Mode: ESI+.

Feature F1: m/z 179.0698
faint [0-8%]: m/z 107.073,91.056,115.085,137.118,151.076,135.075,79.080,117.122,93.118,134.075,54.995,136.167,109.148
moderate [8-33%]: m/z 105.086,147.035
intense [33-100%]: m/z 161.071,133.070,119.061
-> Ion formula probably C10H11O3+. A better scan would help confirm this. Much of the strong signal is not assigned to this ion. Retention time: 613 s.

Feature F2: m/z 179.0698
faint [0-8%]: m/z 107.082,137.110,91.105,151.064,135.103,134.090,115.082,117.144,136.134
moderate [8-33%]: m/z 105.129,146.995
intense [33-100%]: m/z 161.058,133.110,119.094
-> Ion formula probably C10H11O3+. A better scan would help confirm this. Much of the strong signal is not assigned to this ion. Retention time: 614 s.

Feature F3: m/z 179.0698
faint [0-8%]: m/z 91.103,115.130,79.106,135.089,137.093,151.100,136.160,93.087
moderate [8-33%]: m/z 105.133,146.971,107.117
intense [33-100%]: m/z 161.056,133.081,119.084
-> Ion formula probably C10H11O3+. A better scan would help confirm this. Much of the strong signal is not assigned to this ion. Retention time: 612 s.

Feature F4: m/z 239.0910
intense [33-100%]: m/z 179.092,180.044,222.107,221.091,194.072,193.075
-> Ion formula probably C12H15O5+. A better scan would help confirm this. Much of the strong signal is not assigned to this ion. Retention time: 613 s.

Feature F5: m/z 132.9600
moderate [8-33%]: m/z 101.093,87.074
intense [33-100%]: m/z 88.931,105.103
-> Likely inorganic or metal-containing ion. A better scan would help confirm this. Confidence 0.78. Retention time: 613 s.

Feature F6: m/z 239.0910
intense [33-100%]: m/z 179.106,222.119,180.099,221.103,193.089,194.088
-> Ion formula probably C12H15O5+. A better scan would help confirm this. Much of the strong signal is not assigned to this ion. Retention time: 613 s.

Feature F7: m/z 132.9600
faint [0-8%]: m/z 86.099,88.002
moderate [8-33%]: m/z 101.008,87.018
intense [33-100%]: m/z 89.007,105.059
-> Likely inorganic or metal-containing ion. A better scan would help confirm this. Confidence 0.78. Retention time: 612 s.

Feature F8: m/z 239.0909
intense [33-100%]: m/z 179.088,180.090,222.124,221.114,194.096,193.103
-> Ion formula probably C12H15O5+. A better scan would help confirm this. Much of the strong signal is not assigned to this ion. Retention time: 612 s.

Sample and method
Sample origin: Homo sapiens
Acquired on: LTQ Orbitrap Velos (Thermo Scientific)
Material: maternal plasma
Data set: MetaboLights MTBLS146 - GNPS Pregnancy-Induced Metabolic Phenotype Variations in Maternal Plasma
Keywords: Homo sapiens
